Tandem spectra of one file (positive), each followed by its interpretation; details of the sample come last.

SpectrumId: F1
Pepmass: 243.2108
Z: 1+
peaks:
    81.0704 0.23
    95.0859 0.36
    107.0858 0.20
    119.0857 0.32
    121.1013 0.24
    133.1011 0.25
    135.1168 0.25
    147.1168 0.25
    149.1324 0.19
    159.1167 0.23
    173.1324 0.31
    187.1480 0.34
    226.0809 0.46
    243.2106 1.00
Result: By mass alone: 173.1324 C13H17+, 159.1167 C12H15+, 119.0857 C9H11+, 107.0858 C8H11+, 95.0859 C7H11+, 81.0704 C6H9+. Retention 4.3 min.

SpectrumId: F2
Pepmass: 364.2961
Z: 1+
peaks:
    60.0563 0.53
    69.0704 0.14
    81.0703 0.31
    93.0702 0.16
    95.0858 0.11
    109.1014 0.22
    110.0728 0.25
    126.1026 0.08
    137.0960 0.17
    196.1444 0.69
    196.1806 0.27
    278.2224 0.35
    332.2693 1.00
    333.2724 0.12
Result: By mass alone: 126.1026 C6H12N3+, 109.1014 C8H13+, 95.0858 C7H11+, 93.0702 C7H9+, 81.0703 C6H9+, 69.0704 C5H9+. Retention 4.4 min.

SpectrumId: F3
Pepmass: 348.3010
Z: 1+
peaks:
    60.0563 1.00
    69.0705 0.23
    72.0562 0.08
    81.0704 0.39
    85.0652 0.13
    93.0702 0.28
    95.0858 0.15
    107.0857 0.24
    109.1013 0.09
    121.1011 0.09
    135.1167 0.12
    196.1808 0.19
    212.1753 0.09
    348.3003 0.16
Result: By mass alone: 109.1013 C8H13+, 107.0857 C8H11+, 95.0858 C7H11+, 93.0702 C7H9+, 85.0652 C5H9O+, 81.0704 C6H9+, 69.0705 C5H9+. Retention 4.4 min.

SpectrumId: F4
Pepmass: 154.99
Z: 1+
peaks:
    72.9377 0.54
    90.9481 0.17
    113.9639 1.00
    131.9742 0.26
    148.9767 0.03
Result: Reads as inorganic or metal-containing ion. Retention 4.4 min.

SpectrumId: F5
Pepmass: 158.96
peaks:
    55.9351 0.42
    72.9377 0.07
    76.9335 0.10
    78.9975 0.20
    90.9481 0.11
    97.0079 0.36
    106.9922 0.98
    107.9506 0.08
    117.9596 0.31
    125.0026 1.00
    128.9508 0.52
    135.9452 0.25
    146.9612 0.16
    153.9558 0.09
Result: Reads as calcium adduct ion (CaC4H2NO2Na+). Retention 4.4 min.

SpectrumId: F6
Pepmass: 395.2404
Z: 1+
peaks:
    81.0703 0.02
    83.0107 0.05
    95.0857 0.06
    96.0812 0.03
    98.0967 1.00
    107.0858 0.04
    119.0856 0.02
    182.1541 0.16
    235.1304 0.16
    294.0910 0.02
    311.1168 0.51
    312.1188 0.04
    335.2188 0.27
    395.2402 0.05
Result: By mass alone: 98.0967 C6H12N+, 95.0857 C7H11+. Retention 4.4 min.

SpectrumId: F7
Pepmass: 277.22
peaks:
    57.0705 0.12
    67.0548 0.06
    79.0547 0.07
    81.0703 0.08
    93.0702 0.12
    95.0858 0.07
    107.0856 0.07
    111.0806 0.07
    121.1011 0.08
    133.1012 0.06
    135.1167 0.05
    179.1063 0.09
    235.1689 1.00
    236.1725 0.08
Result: By mass alone: 67.0548 C5H7+, 57.0705 C4H9+. Retention 4.4 min.

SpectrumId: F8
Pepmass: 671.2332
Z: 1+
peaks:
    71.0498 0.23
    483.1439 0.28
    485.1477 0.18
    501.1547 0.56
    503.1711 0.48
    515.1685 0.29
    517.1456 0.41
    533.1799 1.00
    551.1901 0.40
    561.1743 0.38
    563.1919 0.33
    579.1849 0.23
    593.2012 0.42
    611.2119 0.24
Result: By mass alone: 71.0498 C4H7O+. Retention 4.4 min.

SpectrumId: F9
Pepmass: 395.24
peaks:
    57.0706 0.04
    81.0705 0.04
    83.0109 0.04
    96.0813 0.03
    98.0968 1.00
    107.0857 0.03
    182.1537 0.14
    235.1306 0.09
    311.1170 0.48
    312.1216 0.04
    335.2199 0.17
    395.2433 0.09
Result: By mass alone: 98.0968 C6H12N+. Retention 4.4 min.

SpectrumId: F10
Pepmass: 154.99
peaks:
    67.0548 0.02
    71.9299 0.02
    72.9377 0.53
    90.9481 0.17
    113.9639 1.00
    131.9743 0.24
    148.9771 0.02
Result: Reads as inorganic or metal-containing ion. Retention 4.4 min.

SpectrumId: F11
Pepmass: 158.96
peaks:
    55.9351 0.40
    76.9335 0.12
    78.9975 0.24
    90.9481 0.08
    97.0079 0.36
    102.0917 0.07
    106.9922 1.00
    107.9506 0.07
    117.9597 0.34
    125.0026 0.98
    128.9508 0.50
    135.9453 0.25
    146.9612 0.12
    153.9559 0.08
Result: Reads as inorganic or metal-containing ion. Retention 4.4 min.

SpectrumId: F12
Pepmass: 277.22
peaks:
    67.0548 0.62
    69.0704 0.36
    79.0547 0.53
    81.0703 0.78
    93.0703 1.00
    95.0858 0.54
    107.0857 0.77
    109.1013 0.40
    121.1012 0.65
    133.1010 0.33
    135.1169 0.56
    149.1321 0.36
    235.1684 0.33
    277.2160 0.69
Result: By mass alone: 69.0704 C5H9+, 67.0548 C5H7+. Retention 4.5 min.

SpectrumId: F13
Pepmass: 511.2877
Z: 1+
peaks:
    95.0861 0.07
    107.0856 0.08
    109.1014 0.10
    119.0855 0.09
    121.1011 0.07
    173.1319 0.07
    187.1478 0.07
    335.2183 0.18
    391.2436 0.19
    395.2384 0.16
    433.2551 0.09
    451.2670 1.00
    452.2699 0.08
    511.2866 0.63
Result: By mass alone: 119.0855 C9H11+, 109.1014 C8H13+, 107.0856 C8H11+, 95.0861 C7H11+. Retention 4.5 min.

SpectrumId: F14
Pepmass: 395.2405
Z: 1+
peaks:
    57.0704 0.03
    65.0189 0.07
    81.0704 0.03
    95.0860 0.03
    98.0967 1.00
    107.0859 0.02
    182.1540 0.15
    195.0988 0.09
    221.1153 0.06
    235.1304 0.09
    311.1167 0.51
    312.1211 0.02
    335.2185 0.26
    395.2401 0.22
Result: By mass alone: 98.0967 C6H12N+. Retention 4.5 min.

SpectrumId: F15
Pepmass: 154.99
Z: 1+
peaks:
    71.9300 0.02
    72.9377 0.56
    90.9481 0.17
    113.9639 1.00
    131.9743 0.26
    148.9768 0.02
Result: Reads as inorganic or metal-containing ion. Retention 4.5 min.

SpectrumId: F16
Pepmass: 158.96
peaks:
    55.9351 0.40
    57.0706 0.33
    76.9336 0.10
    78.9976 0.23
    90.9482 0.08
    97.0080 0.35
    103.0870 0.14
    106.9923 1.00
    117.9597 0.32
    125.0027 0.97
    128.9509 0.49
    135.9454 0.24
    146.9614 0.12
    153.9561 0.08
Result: Reads as calcium adduct ion (CaC4H2NO2Na+). Retention 4.5 min.

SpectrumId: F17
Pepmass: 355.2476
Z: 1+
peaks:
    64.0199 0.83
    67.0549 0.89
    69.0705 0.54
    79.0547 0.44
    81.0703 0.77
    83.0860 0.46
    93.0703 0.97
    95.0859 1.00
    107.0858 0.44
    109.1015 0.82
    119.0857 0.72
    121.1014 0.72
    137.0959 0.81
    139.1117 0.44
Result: By mass alone: 119.0857 C9H11+, 109.1015 C8H13+, 107.0858 C8H11+, 95.0859 C7H11+, 93.0703 C7H9+, 83.0860 C6H11+, 81.0703 C6H9+, 79.0547 C6H7+, 69.0705 C5H9+, 67.0549 C5H7+. Retention 4.5 min.

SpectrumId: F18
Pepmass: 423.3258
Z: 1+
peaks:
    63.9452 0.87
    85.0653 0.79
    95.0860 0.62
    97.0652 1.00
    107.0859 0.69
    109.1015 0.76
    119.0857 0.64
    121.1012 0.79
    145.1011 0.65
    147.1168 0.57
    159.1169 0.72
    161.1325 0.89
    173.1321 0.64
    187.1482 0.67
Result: By mass alone: 173.1321 C13H17+, 161.1325 C12H17+, 159.1169 C12H15+, 145.1011 C11H13+, 119.0857 C9H11+, 109.1015 C8H13+, 107.0859 C8H11+, 97.0652 C6H9O+, 95.0860 C7H11+, 85.0653 C5H9O+. Retention 4.5 min.

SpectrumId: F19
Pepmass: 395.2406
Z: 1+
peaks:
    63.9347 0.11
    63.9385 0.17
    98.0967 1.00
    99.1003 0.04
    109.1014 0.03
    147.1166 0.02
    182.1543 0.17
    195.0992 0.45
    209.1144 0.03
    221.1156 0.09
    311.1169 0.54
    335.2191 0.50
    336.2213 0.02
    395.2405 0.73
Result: By mass alone: 98.0967 C6H12N+. Retention 4.5 min.

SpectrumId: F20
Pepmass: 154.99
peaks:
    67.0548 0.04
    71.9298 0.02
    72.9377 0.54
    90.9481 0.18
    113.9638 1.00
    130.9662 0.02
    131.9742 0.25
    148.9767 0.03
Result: Reads as inorganic or metal-containing ion. Retention 4.6 min.

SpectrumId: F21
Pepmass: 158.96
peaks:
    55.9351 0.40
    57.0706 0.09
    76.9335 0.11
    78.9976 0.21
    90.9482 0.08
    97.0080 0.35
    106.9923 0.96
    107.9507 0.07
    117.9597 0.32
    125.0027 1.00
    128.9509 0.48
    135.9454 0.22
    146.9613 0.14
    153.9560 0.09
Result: Reads as calcium adduct ion (CaC4H2NO2Na+). Retention 4.6 min.

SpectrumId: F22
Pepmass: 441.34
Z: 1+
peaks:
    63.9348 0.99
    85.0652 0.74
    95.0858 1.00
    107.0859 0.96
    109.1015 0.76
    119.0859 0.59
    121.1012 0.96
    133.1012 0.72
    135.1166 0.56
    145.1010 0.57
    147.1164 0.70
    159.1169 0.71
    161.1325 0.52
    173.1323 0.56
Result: By mass alone: 173.1323 C13H17+, 161.1325 C12H17+, 159.1169 C12H15+, 145.1010 C11H13+, 119.0859 C9H11+, 109.1015 C8H13+, 107.0859 C8H11+, 95.0858 C7H11+, 85.0652 C5H9O+. Retention 4.6 min.

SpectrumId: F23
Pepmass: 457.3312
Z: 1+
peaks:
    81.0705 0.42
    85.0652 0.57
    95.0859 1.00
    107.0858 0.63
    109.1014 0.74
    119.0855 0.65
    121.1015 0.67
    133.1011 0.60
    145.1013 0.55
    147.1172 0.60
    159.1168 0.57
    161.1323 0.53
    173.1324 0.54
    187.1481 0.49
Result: By mass alone: 173.1324 C13H17+, 161.1323 C12H17+, 159.1168 C12H15+, 145.1013 C11H13+, 119.0855 C9H11+, 109.1014 C8H13+, 107.0858 C8H11+, 95.0859 C7H11+, 85.0652 C5H9O+, 81.0705 C6H9+. Retention 4.6 min.

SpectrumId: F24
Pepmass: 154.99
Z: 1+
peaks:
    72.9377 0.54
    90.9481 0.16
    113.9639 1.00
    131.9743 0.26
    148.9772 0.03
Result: Reads as inorganic or metal-containing ion. Retention 4.6 min.

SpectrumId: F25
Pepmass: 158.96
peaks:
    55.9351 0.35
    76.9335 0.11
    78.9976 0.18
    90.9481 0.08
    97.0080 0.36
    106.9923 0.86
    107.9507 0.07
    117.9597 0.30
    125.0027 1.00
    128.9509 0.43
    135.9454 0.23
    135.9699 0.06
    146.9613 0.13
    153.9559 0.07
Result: Reads as calcium adduct ion (CaC4H2NO2Na+). Retention 4.6 min.

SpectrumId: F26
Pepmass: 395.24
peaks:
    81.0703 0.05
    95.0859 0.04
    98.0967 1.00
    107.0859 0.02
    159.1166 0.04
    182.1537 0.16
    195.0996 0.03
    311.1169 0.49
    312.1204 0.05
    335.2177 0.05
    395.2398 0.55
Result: By mass alone: 98.0967 C6H12N+, 81.0703 C6H9+. Retention 4.7 min.

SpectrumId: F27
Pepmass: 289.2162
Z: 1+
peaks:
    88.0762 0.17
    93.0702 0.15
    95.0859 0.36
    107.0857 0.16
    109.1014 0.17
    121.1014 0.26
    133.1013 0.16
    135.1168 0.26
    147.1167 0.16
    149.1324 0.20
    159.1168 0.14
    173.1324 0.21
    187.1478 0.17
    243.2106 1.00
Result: By mass alone: 173.1324 C13H17+, 159.1168 C12H15+, 109.1014 C8H13+, 107.0857 C8H11+, 95.0859 C7H11+, 93.0702 C7H9+, 88.0762 C4H10NO+. Retention 4.7 min.

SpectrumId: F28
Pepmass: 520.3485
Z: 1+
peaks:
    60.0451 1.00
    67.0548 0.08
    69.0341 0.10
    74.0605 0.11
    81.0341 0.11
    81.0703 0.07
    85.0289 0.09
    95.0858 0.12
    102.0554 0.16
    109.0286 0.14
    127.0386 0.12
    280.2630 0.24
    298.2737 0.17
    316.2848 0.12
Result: By mass alone: 102.0554 C4H8NO2+, 95.0858 C7H11+, 85.0289 C4H5O2+, 81.0703 C6H9+, 81.0341 C5H5O+, 74.0605 C3H8NO+, 69.0341 C4H5O+, 67.0548 C5H7+, 60.0451 C2H6NO+. Retention 4.7 min.

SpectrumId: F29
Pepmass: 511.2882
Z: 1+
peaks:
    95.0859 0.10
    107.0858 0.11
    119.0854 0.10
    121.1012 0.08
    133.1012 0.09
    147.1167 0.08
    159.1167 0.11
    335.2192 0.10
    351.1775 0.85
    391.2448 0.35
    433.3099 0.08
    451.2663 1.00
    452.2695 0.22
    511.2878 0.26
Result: By mass alone: 159.1167 C12H15+, 119.0854 C9H11+, 107.0858 C8H11+, 95.0859 C7H11+. Retention 4.7 min.

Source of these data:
Sample origin: Euphorbiaceae
Mass spectrometer: Q-Exactive Plus
Study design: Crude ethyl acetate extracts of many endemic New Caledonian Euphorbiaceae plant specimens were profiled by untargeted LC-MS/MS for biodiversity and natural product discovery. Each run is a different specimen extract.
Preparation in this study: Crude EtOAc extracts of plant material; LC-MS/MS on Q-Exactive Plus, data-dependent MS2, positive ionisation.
Material: plant crude extract
Setting: New Caledonia
Extract: ethyl acetate
Method: Q-Exactive Plus, ddMS2, positive mode
Dataset: New Caledonian Euphorbiaceae part2
